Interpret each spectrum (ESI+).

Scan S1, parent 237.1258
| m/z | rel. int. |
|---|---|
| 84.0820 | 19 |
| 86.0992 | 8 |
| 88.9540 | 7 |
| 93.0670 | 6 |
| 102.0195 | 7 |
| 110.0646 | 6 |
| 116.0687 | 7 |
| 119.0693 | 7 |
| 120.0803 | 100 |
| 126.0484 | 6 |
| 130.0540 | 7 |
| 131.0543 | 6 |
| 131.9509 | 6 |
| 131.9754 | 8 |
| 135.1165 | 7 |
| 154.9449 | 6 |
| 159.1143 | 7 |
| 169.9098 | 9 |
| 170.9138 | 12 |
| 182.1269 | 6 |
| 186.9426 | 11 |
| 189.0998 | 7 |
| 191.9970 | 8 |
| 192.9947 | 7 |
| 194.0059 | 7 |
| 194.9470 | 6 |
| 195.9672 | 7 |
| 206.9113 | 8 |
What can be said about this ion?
Low-mass fragments fit 135.1165 C10H15+, 102.0195 C3H4NO3+. RT = 81 s

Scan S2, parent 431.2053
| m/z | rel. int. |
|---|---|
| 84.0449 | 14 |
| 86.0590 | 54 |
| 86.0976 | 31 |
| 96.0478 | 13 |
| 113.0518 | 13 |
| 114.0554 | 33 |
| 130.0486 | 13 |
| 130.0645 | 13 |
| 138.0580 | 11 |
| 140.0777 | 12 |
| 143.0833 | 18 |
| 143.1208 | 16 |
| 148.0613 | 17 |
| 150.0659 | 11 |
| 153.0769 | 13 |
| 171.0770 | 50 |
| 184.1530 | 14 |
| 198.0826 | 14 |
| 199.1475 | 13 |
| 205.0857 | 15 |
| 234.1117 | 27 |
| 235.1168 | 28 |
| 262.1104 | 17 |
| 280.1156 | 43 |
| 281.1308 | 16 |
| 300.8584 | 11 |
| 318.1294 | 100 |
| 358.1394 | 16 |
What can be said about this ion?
Low-mass fragments fit 130.0645 C9H8N+, 114.0554 C5H8NO2+, 84.0449 C4H6NO+. RT = 102 s

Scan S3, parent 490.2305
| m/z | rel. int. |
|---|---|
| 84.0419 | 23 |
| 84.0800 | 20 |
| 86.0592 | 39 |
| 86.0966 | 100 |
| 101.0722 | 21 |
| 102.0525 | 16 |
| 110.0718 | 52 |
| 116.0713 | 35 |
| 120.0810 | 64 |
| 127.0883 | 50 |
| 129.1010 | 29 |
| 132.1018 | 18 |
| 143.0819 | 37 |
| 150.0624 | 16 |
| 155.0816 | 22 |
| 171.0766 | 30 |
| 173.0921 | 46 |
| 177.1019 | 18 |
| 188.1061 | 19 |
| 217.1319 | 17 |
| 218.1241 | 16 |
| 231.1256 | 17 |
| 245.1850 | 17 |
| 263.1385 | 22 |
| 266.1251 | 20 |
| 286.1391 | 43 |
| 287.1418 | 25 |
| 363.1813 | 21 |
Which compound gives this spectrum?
[M+H]+ of C23H31N5O7; a weak lead is Gly-Phe-Hyp-Gly-Pro, NCC(=O)NC(Cc1ccccc1)C(=O)N1CC(O)CC1C(=O)NCC(=O)N1CCCC1C(=O)O or something close to it. Likely class: Carboxylic acids and derivatives. A better scan would help confirm this. RT = 145 s.
Ranked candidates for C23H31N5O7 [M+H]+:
- Gly-Phe-Hyp-Gly-Pro, NCC(=O)NC(Cc1ccccc1)C(=O)N1CC(O)CC1C(=O)NCC(=O)N1CCCC1C(=O)O 65%
- something else 35%
Annotated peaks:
- 84.0800: C5H10N+
- 86.0592: C4H8NO+
- 86.0966: C5H12N+
- 110.0718: C5H8N3+
- 116.0713: C5H10NO2+
- 120.0810: C8H10N+
- 132.1018: C6H14NO2+
- 143.0819: C6H11N2O2+
- 155.0816: C7H11N2O2+
- 171.0766: C7H11N2O3+
- 173.0921: C7H13N2O3+
- 177.1019: C10H13N2O+
- 218.1241: C7H16N5O3+
- 231.1256: C14H17NO2+•
- 263.1385: C14H19N2O3+
- 286.1391: C12H20N3O5+

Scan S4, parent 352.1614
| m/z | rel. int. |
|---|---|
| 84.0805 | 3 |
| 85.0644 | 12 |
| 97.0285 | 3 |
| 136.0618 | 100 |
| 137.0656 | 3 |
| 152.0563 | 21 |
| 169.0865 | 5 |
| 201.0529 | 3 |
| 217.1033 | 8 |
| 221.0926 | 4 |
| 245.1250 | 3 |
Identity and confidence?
Ion formula probably C15H22N5O5+. RT = 155 s.
Ranked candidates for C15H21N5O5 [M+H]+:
- CCCCC(=O)OC1C(O)C(CO)OC1n1cnc2c(N)ncnc21 14%
- CCCCC(=O)OCC1OC(n2cnc3c(N)ncnc32)C(O)C1O 9%
- CC(C)CC(=O)OCC1OC(n2cnc3c(N)ncnc32)C(O)C1O 6%
- something else 71%
Annotated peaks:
- 85.0644: C5H9O+
- 136.0618: C5H6N5+
- 169.0865: C9H13O3+
- 221.0926: C11H13N2O3+

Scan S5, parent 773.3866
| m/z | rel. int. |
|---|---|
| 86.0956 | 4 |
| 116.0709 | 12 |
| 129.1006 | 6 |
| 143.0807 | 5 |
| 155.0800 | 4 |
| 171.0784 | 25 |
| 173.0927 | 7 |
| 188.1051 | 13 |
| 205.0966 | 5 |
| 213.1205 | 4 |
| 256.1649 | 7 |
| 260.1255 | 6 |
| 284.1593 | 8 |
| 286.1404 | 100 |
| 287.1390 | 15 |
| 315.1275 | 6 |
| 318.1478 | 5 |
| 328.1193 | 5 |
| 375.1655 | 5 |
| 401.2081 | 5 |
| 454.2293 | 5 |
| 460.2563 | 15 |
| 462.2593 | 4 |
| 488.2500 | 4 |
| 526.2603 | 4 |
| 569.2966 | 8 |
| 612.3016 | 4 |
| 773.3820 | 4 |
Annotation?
Likely formula C36H52N8O11 ([M+H]+, ion C36H53N8O11+). A better scan would help confirm this. RT = 156 s.
Annotated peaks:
- 86.0956: C5H12N+
- 116.0709: C5H10NO2+
- 143.0807: C6H11N2O2+
- 171.0784: C10H9N3+•
- 173.0927: C7H13N2O3+
- 205.0966: C11H13N2O2+
- 256.1649: C12H22N3O3+
- 287.1390: C16H19N2O3+
- 773.3820: C36H53N8O11+ (precursor)

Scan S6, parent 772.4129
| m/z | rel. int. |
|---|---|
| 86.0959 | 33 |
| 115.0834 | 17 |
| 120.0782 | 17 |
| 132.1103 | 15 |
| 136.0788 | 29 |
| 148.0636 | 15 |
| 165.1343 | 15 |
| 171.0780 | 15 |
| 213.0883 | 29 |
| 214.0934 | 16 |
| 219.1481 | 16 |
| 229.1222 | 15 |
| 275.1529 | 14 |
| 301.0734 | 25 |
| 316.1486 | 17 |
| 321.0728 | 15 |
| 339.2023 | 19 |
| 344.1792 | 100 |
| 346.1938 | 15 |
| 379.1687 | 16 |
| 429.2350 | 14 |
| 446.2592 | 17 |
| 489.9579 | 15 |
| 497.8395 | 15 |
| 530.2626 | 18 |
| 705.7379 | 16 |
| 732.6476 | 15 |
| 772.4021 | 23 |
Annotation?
Low-mass fragments fit 86.0959 C5H12N+. Possible markers: 86.0959 (leucine or isoleucine immonium). RT = 165 s

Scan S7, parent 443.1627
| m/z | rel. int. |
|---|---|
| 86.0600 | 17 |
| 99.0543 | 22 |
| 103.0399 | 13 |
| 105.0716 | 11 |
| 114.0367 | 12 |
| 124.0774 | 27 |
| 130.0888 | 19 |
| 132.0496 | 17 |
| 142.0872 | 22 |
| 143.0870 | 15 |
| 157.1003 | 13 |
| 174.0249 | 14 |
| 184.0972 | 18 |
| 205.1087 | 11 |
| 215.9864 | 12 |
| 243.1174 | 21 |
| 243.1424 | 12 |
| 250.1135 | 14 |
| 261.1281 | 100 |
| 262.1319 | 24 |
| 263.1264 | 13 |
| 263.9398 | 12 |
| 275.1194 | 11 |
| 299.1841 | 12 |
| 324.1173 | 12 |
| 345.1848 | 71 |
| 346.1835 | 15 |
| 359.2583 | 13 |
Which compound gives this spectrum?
Neutral losses: H3PO4 to 345.1848. Low-mass fragments fit 142.0872 C7H12NO2+, 103.0399 C4H7O3+, 86.0600 C4H8NO+. RT = 180 s

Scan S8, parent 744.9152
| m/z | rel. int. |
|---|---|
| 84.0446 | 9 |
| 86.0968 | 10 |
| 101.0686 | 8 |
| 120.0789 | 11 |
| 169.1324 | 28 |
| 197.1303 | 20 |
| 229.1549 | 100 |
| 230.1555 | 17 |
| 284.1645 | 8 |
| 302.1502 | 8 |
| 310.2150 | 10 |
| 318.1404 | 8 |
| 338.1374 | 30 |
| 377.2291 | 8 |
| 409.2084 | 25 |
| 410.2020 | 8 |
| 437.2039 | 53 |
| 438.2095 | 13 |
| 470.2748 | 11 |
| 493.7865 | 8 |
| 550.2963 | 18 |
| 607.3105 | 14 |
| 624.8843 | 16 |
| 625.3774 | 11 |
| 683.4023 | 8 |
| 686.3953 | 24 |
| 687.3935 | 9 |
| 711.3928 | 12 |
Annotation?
Low-mass fragments fit 86.0968 C5H12N+, 84.0446 C4H6NO+. RT = 203 s

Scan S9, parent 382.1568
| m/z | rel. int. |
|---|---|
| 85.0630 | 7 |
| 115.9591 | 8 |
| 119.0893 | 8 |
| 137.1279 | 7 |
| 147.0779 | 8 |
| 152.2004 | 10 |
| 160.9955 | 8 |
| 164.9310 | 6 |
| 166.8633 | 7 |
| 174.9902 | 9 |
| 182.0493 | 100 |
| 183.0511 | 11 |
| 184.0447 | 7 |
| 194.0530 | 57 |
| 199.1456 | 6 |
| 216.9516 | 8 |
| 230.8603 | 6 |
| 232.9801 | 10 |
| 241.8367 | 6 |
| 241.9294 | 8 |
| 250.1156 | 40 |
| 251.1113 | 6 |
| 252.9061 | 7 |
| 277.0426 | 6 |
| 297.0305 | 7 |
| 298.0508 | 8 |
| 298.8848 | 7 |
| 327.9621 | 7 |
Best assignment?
Ion formula probably C16H24N5O4S+. A better scan would help confirm this. RT = 235 s

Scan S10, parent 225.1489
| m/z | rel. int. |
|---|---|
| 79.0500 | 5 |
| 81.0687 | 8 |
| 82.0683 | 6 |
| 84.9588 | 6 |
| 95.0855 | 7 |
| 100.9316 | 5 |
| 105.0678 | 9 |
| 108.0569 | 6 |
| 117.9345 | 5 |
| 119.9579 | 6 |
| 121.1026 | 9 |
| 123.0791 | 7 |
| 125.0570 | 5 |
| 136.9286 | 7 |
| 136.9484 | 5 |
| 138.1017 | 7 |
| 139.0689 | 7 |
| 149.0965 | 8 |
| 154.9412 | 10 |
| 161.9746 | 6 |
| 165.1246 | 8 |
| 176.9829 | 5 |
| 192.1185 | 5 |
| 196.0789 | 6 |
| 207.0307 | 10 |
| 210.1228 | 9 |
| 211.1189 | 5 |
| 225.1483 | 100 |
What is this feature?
Ion formula probably C13H21O3+. RT = 283 s

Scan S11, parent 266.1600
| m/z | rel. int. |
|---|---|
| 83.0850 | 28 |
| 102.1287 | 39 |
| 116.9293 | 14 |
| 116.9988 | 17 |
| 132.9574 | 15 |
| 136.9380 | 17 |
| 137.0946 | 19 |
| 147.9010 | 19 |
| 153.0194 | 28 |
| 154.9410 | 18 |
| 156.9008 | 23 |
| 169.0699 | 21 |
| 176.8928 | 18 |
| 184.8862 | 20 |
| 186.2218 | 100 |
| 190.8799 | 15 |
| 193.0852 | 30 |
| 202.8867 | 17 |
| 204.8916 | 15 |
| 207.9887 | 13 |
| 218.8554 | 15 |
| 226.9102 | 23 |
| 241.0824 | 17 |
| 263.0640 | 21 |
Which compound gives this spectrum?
Low-mass fragments fit 102.1287 C6H16N+, 83.0850 C6H11+. RT = 326 s

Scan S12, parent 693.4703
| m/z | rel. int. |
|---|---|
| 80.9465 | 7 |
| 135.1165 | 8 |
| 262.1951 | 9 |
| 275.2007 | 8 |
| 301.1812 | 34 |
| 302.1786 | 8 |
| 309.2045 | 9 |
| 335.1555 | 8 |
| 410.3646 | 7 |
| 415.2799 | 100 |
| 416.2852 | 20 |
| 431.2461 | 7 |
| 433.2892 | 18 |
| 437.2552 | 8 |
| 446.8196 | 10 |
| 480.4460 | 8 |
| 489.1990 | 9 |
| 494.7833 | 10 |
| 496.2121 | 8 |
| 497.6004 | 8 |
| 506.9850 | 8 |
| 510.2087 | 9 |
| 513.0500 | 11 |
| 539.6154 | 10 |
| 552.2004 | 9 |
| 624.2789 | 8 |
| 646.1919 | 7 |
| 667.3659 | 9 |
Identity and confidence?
Ion formula probably C41H66NaO7+. Another ion of the same compound would help confirm this. RT = 362 s.
Annotated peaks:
- 135.1165: C10H15+
- 275.2007: C18H27O2+
- 301.1812: C19H25O3+
- 415.2799: C24H40NaO4+
- 437.2552: C24H37O7+

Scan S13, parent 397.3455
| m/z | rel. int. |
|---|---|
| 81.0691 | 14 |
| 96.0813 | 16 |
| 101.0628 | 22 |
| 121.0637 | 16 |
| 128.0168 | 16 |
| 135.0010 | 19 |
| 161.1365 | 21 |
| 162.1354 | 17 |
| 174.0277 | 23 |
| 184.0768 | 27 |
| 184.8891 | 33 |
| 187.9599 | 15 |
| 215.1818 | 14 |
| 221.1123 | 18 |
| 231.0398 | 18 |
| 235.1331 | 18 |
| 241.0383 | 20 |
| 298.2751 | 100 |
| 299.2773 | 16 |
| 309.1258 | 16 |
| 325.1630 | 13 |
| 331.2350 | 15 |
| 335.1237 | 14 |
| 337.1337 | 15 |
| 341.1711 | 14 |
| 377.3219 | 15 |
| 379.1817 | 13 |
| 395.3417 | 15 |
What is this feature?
Low-mass fragments fit 96.0813 C6H10N+, 81.0691 C6H9+. RT = 413 s

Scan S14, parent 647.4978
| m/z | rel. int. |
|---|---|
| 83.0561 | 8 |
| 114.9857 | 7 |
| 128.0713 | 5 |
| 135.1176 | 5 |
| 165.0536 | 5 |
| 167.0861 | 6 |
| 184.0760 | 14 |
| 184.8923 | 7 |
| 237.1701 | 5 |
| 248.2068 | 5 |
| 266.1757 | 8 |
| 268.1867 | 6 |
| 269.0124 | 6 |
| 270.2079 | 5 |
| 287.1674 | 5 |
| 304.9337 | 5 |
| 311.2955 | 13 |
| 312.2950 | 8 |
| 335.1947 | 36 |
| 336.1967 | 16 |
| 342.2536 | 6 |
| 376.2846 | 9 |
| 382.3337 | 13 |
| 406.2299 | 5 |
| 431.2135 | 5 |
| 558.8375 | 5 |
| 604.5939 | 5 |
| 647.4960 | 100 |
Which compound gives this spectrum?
Low-mass fragments fit 135.1176 C10H15+, 128.0713 C6H10NO2+. RT = 414 s

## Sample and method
Source: Bacteroides fragilis
MS platform: maXis
This injection: medium: fecal culture medium with bile salts; material: bacterial culture; method: polar C18 reverse phase, positive ESI, maXis Q-ToF; time: 72 h anaerobic incubation; strain: Bacteroides fragilis 3_1_12; extract: methanol
Study: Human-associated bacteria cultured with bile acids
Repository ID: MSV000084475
